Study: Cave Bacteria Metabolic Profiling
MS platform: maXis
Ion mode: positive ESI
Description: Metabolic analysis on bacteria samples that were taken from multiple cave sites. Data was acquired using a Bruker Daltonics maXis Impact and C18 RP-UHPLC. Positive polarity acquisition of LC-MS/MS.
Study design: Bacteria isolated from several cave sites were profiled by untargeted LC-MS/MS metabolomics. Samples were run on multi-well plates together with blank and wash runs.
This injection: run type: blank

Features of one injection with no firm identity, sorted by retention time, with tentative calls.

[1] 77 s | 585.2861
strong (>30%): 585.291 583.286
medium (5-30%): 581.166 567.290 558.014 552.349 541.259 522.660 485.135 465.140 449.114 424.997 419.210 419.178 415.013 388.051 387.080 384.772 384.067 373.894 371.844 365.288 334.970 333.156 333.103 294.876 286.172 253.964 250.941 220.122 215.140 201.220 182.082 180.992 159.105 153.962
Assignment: Best ion formula, uncertain: C24H50KO13+. This ion alone may not settle the call.

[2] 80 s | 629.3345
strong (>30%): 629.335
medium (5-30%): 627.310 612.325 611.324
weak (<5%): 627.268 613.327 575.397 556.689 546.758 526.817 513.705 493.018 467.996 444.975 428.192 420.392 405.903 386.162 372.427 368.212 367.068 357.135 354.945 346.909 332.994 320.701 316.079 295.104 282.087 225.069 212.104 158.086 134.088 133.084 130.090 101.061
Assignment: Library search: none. No confident formula. Neutral losses: H2O to 611.324.

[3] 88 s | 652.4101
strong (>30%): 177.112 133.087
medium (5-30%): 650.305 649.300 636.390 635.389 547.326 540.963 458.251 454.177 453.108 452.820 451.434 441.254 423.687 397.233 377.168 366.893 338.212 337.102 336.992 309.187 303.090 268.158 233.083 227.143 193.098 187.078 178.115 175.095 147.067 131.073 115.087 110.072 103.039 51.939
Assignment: Best ion formula, uncertain: C28H62NO15+. Estimated probability 0.87.
Fragment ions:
  103.039 = C4H7O3+
  133.087 = C6H13O3+
  175.095 = C8H15O4+
  177.112 = C8H17O4+
  187.078 = C12H11O2+
  227.143 = C16H19O+
  233.083 = C13H13O4+
  309.187 = C21H25O2+
  338.212 = C22H28NO2+
  377.168 = C13H29O12+
  454.177 = C14H32NO15+ loss of C14H30
  635.389 = C28H59O15+ loss of NH3

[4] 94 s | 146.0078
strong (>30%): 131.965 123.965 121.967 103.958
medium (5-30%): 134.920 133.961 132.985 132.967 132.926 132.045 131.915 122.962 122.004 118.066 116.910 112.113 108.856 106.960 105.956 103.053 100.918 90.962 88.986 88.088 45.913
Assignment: Reads as inorganic or metal-containing ion. Estimated probability 0.80.

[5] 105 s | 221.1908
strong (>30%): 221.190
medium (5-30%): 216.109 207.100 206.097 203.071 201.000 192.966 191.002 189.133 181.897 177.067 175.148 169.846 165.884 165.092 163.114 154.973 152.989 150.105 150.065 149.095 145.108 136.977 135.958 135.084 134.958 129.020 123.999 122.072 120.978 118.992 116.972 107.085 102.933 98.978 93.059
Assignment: Best ion formula, uncertain: C15H25O+. A better scan would help confirm this. Some main peaks are unassigned, so the spectrum may be mixed.

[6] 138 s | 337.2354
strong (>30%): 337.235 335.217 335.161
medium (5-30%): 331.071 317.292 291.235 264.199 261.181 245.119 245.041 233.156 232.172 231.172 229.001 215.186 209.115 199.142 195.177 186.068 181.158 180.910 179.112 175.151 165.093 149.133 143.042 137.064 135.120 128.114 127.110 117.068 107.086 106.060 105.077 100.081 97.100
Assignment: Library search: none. No confident formula.

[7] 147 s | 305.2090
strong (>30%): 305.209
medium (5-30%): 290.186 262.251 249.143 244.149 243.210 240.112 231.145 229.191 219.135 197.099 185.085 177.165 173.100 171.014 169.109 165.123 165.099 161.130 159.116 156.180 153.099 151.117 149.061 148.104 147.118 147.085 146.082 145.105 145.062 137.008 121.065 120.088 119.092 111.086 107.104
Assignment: Best ion formula, uncertain: C19H29O3+. The call may need more than this one scan. Some main peaks are unassigned, so the spectrum may be mixed.

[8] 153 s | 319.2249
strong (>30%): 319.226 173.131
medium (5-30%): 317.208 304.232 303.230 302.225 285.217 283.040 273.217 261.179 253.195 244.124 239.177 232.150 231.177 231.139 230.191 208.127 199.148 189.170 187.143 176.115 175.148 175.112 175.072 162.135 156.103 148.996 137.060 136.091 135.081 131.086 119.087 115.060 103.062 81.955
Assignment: Best ion formula, uncertain: C20H31O3+.

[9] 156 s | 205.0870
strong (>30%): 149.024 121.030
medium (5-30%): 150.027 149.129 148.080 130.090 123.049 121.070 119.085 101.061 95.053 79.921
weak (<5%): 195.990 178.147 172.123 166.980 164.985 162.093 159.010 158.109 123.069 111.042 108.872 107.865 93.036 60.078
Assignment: Likely formula C12H12O3 ([M+H]+, ion C12H13O3+). Estimated probability 0.72.
Fragment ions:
  101.061 = C5H9O2+ loss of C7H4O
  119.085 = C9H11+ loss of C3H2O3
  121.030 = C7H5O2+ loss of C5H8O
  149.024 = C8H5O3+ loss of C4H8

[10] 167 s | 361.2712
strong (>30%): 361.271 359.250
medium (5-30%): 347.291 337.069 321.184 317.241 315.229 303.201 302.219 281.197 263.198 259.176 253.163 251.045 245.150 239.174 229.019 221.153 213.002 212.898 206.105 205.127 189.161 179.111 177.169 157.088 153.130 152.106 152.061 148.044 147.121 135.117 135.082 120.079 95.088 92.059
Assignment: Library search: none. No confident formula. Neutral losses: C2H6O to 315.229.

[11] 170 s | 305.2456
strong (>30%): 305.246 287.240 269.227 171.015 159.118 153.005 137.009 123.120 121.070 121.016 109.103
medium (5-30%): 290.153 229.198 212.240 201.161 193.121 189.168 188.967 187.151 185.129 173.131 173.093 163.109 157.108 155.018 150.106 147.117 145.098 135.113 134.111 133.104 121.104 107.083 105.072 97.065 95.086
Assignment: Best ion formula, uncertain: C20H33O2+. Some main peaks are unassigned, so the spectrum may be mixed.

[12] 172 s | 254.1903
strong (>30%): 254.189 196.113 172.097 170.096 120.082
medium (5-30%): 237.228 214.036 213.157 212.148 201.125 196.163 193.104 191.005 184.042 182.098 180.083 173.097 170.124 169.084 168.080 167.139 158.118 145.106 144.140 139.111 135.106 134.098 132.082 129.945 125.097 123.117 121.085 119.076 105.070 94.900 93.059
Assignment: Best ion formula, uncertain: C18H24N+. Estimated probability 0.61.
Fragment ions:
  105.070 = C8H9+ loss of C10H15N
  120.082 = C8H10N+ loss of C10H14
  123.117 = C9H15+ loss of C9H9N
  132.082 = C9H10N+ loss of C9H14
  134.098 = C9H12N+ loss of C9H12
  168.080 = C12H10N+ loss of C6H14
  170.096 = C12H12N+ loss of C6H12
  182.098 = C13H12N+ loss of C5H12
  196.113 = C14H14N+ loss of C4H10
  254.189 = C18H24N+ (precursor)

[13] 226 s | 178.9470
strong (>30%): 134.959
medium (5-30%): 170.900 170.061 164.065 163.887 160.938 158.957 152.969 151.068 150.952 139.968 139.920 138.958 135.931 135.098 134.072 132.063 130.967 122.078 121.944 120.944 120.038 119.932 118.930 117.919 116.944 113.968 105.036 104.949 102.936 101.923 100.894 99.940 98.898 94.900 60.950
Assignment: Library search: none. No confident formula. Neutral losses: H2O to 160.938, CO to 150.952.

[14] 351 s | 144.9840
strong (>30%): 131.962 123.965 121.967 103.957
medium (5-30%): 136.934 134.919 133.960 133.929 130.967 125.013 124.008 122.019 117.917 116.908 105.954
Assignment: Reads as inorganic or metal-containing ion. Estimated probability 0.80.

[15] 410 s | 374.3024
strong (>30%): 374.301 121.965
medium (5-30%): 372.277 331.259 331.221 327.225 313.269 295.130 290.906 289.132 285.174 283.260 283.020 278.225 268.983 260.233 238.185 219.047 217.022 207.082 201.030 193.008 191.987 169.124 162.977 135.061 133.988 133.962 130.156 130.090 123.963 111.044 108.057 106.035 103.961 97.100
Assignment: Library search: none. No confident formula.

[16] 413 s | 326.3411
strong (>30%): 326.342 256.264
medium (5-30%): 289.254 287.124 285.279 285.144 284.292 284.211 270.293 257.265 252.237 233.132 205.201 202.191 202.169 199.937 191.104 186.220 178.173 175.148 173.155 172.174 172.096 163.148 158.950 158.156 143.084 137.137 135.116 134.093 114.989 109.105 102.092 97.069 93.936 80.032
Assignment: Best ion formula, uncertain: C21H44NO+.
